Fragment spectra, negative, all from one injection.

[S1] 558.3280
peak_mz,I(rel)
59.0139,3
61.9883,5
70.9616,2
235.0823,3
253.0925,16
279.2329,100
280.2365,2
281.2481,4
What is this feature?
Ranked ion formulas (unconfirmed): C28H48NO10- (score 0.87, explains 69%). Under C28H48NO10-: assigned ions: 279.2329 C18H31O2-, 253.0925 C9H17O8-. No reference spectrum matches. Energy setting: 27.5.

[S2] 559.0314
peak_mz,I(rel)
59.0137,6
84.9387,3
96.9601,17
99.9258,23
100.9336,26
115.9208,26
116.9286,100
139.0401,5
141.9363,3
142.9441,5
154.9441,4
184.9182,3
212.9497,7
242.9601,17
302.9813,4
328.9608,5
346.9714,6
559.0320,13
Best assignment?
Likely inorganic or metal-containing ion. Energy setting: 27.5.

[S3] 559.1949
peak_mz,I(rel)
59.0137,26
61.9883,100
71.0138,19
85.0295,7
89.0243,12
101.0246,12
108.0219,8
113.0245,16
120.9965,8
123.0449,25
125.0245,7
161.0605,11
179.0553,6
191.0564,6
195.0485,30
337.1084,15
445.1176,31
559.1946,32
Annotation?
Low-mass fragments fit 125.0245 C6H5O3-, 123.0449 C7H7O2-, 113.0245 C5H5O3-, 101.0246 C4H5O3-, 89.0243 C3H5O3-, 85.0295 C4H5O2-, 71.0138 C3H3O2-, 59.0137 C2H3O2-. Possible markers: 113.0245 (hexuronic acid or hexose fragment). No formula scored well. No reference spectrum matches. Energy setting: 27.5.

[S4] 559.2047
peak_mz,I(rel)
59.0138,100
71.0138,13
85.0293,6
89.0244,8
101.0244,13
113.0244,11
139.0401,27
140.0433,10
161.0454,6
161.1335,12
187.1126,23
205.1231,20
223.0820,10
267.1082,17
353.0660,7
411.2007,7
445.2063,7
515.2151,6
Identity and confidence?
Low-mass fragments fit 161.1335 C12H17-, 139.0401 C7H7O3-, 113.0244 C5H5O3-, 101.0244 C4H5O3-, 89.0244 C3H5O3-, 85.0293 C4H5O2-, 71.0138 C3H3O2-, 59.0138 C2H3O2-. Ranked ion formulas (unconfirmed): C26H31N4O10- (score 0.18, explains 93%). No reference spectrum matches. Energy setting: 27.5.

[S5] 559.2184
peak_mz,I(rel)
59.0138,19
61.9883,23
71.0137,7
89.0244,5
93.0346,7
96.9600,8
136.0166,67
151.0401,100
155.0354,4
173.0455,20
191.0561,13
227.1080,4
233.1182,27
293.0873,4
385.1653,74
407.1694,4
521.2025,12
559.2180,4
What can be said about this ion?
Tentative composition C29H35O11-. Energy setting: 27.5.
Peak assignments: 59.0138 = C2H3O2-; 71.0137 = C3H3O2-; 89.0244 = C3H5O3-; 93.0346 = C6H5O-; 136.0166 = C7H4O3-•; 151.0401 = C8H7O3-; 155.0354 = C7H7O4-; 173.0455 = C7H9O5-; 191.0561 = C7H11O6-; 227.1080 = C15H15O2-; 233.1182 = C14H17O3-; 385.1653 = C22H25O6-; 521.2025 = C26H33O11- (loss of C3H2); 559.2180 = C29H35O11- (precursor)

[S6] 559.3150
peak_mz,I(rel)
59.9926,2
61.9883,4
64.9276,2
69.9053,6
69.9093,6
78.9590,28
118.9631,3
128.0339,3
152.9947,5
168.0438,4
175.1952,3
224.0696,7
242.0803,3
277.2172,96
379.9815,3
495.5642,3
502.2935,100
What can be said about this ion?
Ranked ion formulas (unconfirmed): C27H48N2O8P- (score 0.13, explains 69%). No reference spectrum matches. Energy setting: 27.5.

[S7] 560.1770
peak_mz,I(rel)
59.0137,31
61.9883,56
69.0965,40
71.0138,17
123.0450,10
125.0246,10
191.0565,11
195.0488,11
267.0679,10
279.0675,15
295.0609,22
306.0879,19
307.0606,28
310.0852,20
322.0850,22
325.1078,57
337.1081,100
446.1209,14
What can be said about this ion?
Low-mass fragments fit 125.0246 C6H5O3-, 123.0450 C7H7O2-, 71.0138 C3H3O2-, 59.0137 C2H3O2-. No formula scored well. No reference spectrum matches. Energy setting: 27.5.

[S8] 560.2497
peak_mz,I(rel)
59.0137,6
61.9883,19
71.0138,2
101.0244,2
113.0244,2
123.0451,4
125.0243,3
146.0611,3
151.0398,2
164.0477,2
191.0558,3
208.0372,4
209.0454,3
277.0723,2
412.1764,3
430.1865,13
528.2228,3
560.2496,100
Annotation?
Tentative composition C29H38NO10-. Energy setting: 27.5.
Peak assignments: 59.0137 = C2H3O2-; 71.0138 = C3H3O2-; 101.0244 = C4H5O3-; 113.0244 = C5H5O3-; 123.0451 = C7H7O2-; 125.0243 = C6H5O3-; 146.0611 = C9H8NO-; 151.0398 = C8H7O3-; 164.0477 = C9H8O3-•; 191.0558 = C7H11O6-; 208.0372 = C10H8O5-•; 209.0454 = C10H9O5-; 277.0723 = C14H13O6-; 412.1764 = C23H26NO6-; 430.1865 = C23H28NO7-; 528.2228 = C28H34NO9- (loss of CH4O); 560.2496 = C29H38NO10- (precursor)

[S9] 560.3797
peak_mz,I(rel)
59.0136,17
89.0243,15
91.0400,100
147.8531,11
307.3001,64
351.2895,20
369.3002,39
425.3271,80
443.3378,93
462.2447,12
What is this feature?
Ranked ion formulas (unconfirmed): C29H54NO9- (score 0.81, explains 89%). Under C29H54NO9-: fragments: 443.3378 C25H47O6-, 425.3271 C25H45O5-, 369.3002 C22H41O4-, 351.2895 C22H39O3-, 307.3001 C21H39O-, 91.0400 C3H7O3-, 89.0243 C3H5O3-, 59.0136 C2H3O2-. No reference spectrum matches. Energy setting: 27.5.

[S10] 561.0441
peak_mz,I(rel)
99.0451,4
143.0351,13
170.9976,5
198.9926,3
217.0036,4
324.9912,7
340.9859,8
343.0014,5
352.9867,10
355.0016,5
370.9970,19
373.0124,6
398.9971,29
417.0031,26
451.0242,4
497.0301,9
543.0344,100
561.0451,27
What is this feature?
Neutral losses: H2O to 543.0344. Low-mass fragments fit 143.0351 C6H7O4-. No formula scored well. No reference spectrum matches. Energy setting: 27.5.

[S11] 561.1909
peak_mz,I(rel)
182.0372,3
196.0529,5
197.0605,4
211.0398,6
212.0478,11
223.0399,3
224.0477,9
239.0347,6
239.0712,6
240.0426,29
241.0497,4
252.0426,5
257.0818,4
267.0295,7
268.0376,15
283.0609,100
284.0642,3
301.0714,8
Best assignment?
Ranked ion formulas (unconfirmed): C27H33N2O9S- (score 0.43, explains 100%); C35H29O7- (score 0.41, explains 94%). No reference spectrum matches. Energy setting: 27.5.

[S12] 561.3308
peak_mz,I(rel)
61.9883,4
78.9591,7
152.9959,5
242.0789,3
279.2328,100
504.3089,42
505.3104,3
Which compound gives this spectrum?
Tentative composition C27H50N2O8P-. Energy setting: 27.5.
Ranked candidates for C27H51N2O8P [M-H]-: CCCCCC=CCC=CCCCCCCCC(=O)OCC(COP(=O)(O)OCCN(C)C)OC(=O)NC (in silico) (13%); other (87%)
Peak assignments: 78.9591 = O3P-; 152.9959 = C3H6O5P-; 279.2328 = C18H31O2-; 504.3089 = C25H47NO7P- (loss of C2H3NO)

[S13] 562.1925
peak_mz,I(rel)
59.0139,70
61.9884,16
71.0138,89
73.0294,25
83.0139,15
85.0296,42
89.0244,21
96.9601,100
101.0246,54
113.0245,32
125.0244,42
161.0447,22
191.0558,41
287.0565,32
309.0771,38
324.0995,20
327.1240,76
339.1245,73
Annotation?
Low-mass fragments fit 125.0244 C6H5O3-, 113.0245 C5H5O3-, 101.0246 C4H5O3-, 89.0244 C3H5O3-, 85.0296 C4H5O2-, 83.0139 C4H3O2-, 73.0294 C3H5O2-, 71.0138 C3H3O2-, 59.0139 C2H3O2-. Possible markers: 113.0245 (hexuronic acid or hexose fragment), 89.0244 (lactate). No formula scored well. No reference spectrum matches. Energy setting: 27.5.

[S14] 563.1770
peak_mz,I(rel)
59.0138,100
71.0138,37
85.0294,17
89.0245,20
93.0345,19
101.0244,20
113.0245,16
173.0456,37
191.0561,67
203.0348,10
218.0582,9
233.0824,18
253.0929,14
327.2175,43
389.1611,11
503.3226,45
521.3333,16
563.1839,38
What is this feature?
Ion C27H31O13-, likely [M+HCOO]- of C26H30O11; structure open. Energy setting: 27.5.
Peak assignments: 59.0138 = C2H3O2-; 71.0138 = C3H3O2-; 85.0294 = C4H5O2-; 89.0245 = C3H5O3-; 93.0345 = C6H5O-; 101.0244 = C4H5O3-; 113.0245 = C5H5O3-; 173.0456 = C7H9O5-; 191.0561 = C7H11O6-; 203.0348 = C11H7O4-; 233.0824 = C13H13O4-; 253.0929 = C9H17O8-; 389.1611 = C21H25O7-; 563.1839 = C27H31O13- (precursor)

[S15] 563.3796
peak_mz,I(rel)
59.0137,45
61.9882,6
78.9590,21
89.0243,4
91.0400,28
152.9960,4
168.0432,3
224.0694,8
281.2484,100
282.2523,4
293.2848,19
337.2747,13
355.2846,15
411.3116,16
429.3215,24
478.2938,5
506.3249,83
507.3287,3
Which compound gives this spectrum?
Tentative composition C29H55O10-. Energy setting: 27.5.
Ranked candidates for C29H56O10 [M-H]-: CCCCCCCCC=CCCCCCCCC(=O)OCC(O)COCC(O)COCC(O)COCC(O)O (14%); other (86%)
Peak assignments: 59.0137 = C2H3O2-; 89.0243 = C3H5O3-; 91.0400 = C3H7O3-; 281.2484 = C18H33O2-; 293.2848 = C20H37O-; 337.2747 = C21H37O3-; 355.2846 = C21H39O4-; 411.3116 = C24H43O5-; 429.3215 = C24H45O6-

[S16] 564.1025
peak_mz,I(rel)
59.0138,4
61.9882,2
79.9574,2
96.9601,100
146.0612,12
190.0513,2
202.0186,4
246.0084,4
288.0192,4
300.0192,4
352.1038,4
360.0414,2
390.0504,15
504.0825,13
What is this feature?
Neutral losses: C2H4O2 to 504.0825. Ranked ion formulas (unconfirmed): C21H26NO15S- (score 0.14, explains 97%). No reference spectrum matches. Energy setting: 27.5.

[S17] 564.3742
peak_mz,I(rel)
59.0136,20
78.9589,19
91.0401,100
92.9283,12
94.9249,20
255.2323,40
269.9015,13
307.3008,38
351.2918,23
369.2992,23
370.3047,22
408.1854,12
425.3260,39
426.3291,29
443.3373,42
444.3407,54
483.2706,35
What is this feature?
Low-mass fragments fit 91.0401 C3H7O3-, 59.0136 C2H3O2-. No formula scored well. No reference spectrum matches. Energy setting: 27.5.

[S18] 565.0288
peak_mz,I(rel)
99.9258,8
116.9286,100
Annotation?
Likely inorganic or metal-containing ion. Energy setting: 27.5.

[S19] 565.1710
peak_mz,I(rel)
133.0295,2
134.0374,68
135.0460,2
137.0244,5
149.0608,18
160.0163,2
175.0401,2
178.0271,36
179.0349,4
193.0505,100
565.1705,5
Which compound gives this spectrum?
Tentative composition C30H29O11-. Energy setting: 27.5.
Peak assignments: 134.0374 = C8H6O2-•; 137.0244 = C7H5O3-; 149.0608 = C9H9O2-; 178.0271 = C9H6O4-•; 193.0505 = C10H9O4-; 565.1705 = C30H29O11- (precursor)

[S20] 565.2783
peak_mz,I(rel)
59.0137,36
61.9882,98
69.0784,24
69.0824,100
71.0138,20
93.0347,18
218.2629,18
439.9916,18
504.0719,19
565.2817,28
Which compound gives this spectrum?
Low-mass fragments fit 93.0347 C6H5O-, 71.0138 C3H3O2-, 59.0137 C2H3O2-. Possible markers: 93.0347 (phenolate). No formula scored well. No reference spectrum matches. Energy setting: 27.5.

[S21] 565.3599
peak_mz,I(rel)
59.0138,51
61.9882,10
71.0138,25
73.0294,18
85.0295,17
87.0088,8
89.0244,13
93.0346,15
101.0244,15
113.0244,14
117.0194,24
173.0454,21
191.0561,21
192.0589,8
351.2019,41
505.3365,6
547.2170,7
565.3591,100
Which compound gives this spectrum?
Tentative composition C28H53O11-. Energy setting: 27.5.
Peak assignments: 59.0138 = C2H3O2-; 71.0138 = C3H3O2-; 73.0294 = C3H5O2-; 85.0295 = C4H5O2-; 87.0088 = C3H3O3-; 89.0244 = C3H5O3-; 93.0346 = C6H5O-; 101.0244 = C4H5O3-; 113.0244 = C5H5O3-; 117.0194 = C4H5O4-; 173.0454 = C7H9O5-; 191.0561 = C7H11O6-; 351.2019 = C16H31O8-; 565.3591 = C28H53O11- (precursor)

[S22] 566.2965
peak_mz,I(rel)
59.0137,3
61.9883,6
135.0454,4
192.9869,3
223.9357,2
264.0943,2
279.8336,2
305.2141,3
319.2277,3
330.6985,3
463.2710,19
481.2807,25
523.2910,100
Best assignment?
Neutral losses: HNCO to 523.2910. Ranked ion formulas (unconfirmed): C29H44NO10- (score 0.82, explains 87%). Top candidate: [M-H]- of C29H45NO10. Under C29H44NO10-: fragment formulas: 523.2910 C28H43O9-, 481.2807 C26H41O8-, 463.2710 C26H39O7-. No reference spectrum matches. Energy setting: 27.5.

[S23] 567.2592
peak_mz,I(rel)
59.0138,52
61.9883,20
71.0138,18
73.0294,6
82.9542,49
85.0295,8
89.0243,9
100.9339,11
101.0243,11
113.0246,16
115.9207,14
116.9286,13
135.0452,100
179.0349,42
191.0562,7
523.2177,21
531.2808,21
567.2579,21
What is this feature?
Low-mass fragments fit 113.0246 C5H5O3-, 101.0243 C4H5O3-, 89.0243 C3H5O3-, 85.0295 C4H5O2-, 73.0294 C3H5O2-, 71.0138 C3H3O2-, 59.0138 C2H3O2-. Possible markers: 113.0246 (hexuronic acid or hexose fragment). No formula scored well. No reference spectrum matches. Energy setting: 27.5.

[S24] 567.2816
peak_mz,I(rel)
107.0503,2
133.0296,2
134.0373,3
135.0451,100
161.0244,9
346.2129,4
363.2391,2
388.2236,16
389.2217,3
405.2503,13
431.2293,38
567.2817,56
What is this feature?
Tentative composition C29H43O11-. Energy setting: 27.5.
Peak assignments: 135.0451 = C8H7O2-; 161.0244 = C9H5O3-; 405.2503 = C20H37O8-; 431.2293 = C21H35O9-; 567.2817 = C29H43O11- (precursor)

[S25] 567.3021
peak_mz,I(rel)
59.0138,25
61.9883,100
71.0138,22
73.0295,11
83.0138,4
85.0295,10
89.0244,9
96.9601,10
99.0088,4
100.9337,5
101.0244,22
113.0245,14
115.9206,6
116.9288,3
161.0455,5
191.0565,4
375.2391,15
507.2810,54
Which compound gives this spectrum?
The ion is C26H47O13-. Energy setting: 27.5.
Peak assignments: 59.0138 = C2H3O2-; 71.0138 = C3H3O2-; 73.0295 = C3H5O2-; 83.0138 = C4H3O2-; 85.0295 = C4H5O2-; 89.0244 = C3H5O3-; 99.0088 = C4H3O3-; 101.0244 = C4H5O3-; 113.0245 = C5H5O3-; 161.0455 = C6H9O5-; 191.0565 = C7H11O6-; 375.2391 = C19H35O7-; 507.2810 = C24H43O11- (loss of C2H4O2)

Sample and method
Organism listed for the study: Stemona japonica
Mass spectrometer: Q Exactive
Data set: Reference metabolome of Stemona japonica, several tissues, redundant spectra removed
